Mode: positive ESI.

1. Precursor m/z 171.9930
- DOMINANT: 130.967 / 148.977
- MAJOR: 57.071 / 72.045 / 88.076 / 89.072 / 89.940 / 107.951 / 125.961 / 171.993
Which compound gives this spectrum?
Reads as iron adduct ion (FeC4H8N2O2+). Confidence 0.87. Retention time: 8.3 min.

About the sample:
Sample origin: Mus musculus domesticus
Acquired on: Q Exactive
Material: serum
Project: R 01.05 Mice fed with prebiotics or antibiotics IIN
